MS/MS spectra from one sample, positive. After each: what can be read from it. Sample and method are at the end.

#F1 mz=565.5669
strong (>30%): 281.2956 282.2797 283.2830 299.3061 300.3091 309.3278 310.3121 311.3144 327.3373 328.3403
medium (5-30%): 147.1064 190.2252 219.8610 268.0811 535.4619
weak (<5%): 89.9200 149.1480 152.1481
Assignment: The ion is C36H73N2O2+. RT 14.4 min.

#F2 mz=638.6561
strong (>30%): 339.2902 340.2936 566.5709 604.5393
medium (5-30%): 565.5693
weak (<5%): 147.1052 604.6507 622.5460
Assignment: Likely inorganic or metal-containing ion. A better scan would help confirm this. RT 14.4 min.

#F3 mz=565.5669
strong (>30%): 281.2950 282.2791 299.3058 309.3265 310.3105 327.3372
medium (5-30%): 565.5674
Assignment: Likely N-[2-(hexadecanoylamino)ethyl]octadecanamide, CCCCCCCCCCCCCCCCCC(=O)NCCNC(=O)CCCCCCCCCCCCCCC or a close isomer (C36H72N2O2, [M+H]+). Likely class: Fatty Acyls. RT 14.4 min.
Structure candidates for C36H72N2O2 [M+H]+, most likely first: N-[2-(hexadecanoylamino)ethyl]octadecanamide, CCCCCCCCCCCCCCCCCC(=O)NCCNC(=O)CCCCCCCCCCCCCCC, p=73%; not listed, p=27%
Assigned peaks: 565.5674 = C36H73N2O2+ precursor; 327.3372 = C20H43N2O+; 310.3105 = C20H40NO+; 309.3265 = C20H41N2+; 299.3058 = C18H39N2O+; 282.2791 = C18H36NO+; 281.2950 = C18H37N2+

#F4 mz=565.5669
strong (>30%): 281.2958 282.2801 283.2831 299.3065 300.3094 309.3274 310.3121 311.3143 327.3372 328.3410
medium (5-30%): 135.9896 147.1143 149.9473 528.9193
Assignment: The ion is C36H73N2O2+. RT 14.4 min.

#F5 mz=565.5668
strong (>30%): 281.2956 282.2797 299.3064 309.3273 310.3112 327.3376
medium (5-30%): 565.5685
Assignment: The ion is C36H73N2O2+. RT 14.4 min.

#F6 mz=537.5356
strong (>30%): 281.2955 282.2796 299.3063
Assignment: The ion is C34H69N2O2+. RT 14.4 min.

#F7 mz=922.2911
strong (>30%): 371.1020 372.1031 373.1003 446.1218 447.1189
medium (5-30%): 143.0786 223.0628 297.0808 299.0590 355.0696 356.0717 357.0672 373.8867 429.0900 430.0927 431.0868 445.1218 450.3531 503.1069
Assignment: Likely siloxane background ion. A better scan would help confirm this. RT 14.4 min.

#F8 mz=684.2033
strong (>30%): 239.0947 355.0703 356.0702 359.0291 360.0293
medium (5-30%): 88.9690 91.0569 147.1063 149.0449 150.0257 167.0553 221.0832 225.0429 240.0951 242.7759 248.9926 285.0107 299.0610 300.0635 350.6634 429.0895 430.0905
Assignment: Likely siloxane background ion. RT 14.3 min.

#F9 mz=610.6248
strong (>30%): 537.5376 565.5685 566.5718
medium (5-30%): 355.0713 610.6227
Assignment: Likely inorganic or metal-containing ion. RT 14.4 min.

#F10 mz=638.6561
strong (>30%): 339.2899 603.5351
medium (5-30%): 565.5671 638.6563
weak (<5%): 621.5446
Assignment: Likely inorganic or metal-containing ion. A better scan would help confirm this. RT 14.3 min.

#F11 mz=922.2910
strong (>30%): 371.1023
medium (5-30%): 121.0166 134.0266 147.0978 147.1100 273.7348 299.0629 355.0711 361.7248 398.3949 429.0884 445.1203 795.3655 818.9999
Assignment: Likely siloxane background ion. A better scan would help confirm this. RT 14.4 min.

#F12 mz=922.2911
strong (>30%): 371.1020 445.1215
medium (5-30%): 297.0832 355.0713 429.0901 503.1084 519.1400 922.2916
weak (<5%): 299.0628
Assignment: Likely siloxane background ion. RT 14.3 min.

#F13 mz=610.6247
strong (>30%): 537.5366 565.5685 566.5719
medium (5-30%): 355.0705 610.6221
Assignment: Likely inorganic or metal-containing ion. RT 14.4 min.

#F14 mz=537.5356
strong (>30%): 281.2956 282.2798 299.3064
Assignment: The ion is C34H69N2O2+. RT 14.4 min.

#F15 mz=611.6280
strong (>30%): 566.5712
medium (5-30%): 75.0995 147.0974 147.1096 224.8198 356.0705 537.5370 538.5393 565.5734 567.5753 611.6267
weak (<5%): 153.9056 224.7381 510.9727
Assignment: Likely inorganic or metal-containing ion. RT 14.4 min.

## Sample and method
MS platform: Orbitrap ID-X
Method: reverse phase, positive mode, MS/MS without DDA, Orbitrap ID-X
Run type: pooled QC
Dataset: Komagataella phaffii lipids RP IDX
Keywords: yeast, RP, lipids
